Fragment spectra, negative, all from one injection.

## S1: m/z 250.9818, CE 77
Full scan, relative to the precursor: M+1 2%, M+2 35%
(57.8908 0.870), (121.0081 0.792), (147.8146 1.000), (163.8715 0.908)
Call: Likely inorganic or metal-containing ion. Estimated probability 0.65. RT = 16.9 min

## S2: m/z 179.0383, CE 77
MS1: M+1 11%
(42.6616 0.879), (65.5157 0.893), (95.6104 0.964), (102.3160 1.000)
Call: Ion formula C6H11O4S-; adduct and structure open. This scan alone may not settle the call. Some main peaks are unassigned, so the spectrum may be mixed. RT = 16.9 min

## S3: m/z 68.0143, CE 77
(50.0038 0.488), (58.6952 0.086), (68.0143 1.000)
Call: Precursor loses H2O to 50.0038. Ion C3H2NO-, likely [M-H]- of C3H3NO; structure open. This scan alone may not settle the call. Estimated probability 0.86. RT = 16.9 min

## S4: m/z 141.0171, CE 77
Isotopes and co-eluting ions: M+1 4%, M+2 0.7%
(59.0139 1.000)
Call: Ion formula probably C4H6NaO4-. Another ion of the same compound would help confirm this. Estimated probability 0.83. RT = 17.0 min

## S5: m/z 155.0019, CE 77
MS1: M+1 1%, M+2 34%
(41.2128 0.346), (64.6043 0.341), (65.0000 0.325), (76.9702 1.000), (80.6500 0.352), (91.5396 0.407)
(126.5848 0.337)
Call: Ion formula probably C3H7O5S-. This scan alone may not settle the call. RT = 17.0 min

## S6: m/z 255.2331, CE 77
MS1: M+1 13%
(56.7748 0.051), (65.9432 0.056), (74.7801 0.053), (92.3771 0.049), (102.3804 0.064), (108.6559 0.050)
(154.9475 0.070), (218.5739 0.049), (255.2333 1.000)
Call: Ion formula C16H31O2-; adduct and structure open. This scan alone may not settle the call. RT = 17.0 min

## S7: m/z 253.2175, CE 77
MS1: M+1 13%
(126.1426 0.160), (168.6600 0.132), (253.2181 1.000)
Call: Ion formula C16H29O2-; adduct and structure open. This scan alone may not settle the call. RT = 17.0 min

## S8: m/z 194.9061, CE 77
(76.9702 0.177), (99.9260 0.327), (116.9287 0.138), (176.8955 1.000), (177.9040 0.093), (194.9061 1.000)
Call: Likely inorganic or metal-containing ion. Estimated probability 0.80. RT = 17.0 min

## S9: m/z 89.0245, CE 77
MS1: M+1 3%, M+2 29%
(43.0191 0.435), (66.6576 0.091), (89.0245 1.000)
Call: Precursor loses CH2O2 to 43.0191. Ion formula C3H5O3-; adduct and structure open. Class: Hydroxy acids and derivatives. This scan alone may not settle the call. Estimated probability 0.98. RT = 17.0 min

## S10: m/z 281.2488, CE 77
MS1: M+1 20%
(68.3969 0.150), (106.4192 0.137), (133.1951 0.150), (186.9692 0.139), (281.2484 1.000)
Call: Ion formula C18H33O2-; adduct and structure open. This scan alone may not settle the call. RT = 17.0 min

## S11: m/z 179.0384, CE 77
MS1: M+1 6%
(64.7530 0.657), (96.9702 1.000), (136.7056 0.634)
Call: Ion formula probably C6H11O4S-. This scan alone may not settle the call. Some main peaks are unassigned, so the spectrum may be mixed. RT = 17.0 min

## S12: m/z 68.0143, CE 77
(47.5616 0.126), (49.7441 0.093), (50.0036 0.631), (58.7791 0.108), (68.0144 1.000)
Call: Precursor loses H2O to 50.0036. Ion C3H2NO-, likely [M-H]- of C3H3NO; structure open. This scan alone may not settle the call. Estimated probability 0.85. RT = 17.0 min

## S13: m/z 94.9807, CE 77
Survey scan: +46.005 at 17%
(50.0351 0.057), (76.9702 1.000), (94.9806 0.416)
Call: Precursor loses H2O to 76.9702. Ion CH3O3S-, likely [M-H]- of CH4O3S; structure open. This scan alone may not settle the call. Estimated probability 0.73. RT = 17.0 min.
Ranked candidates for CH4O3S [M-H]-: 0.29 Methanesulfonic acid, CS(=O)(=O)O; 0.05 C=S(=O)(O)O; 0.03 hydroxymethanesulfinic acid, O=S(O)CO; 0.63 something else

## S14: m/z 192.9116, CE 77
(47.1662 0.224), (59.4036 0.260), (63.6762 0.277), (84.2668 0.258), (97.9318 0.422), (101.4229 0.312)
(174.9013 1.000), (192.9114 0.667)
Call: Likely inorganic or metal-containing ion. This scan alone may not settle the call. Estimated probability 0.78. RT = 17.0 min

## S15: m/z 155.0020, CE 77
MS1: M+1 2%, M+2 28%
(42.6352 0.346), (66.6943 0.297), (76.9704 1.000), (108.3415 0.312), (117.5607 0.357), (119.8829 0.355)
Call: Ion formula probably C3H7O5S-. This scan alone may not settle the call. RT = 17.0 min

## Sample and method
Organism or sample type: Escherichia coli
Acquired on: Thermo Orbitrap Exploris 240
Run details: time: 0 h; treatment: untreated growth control; material: bacterial cell pellet; strain: clinical isolate
Study: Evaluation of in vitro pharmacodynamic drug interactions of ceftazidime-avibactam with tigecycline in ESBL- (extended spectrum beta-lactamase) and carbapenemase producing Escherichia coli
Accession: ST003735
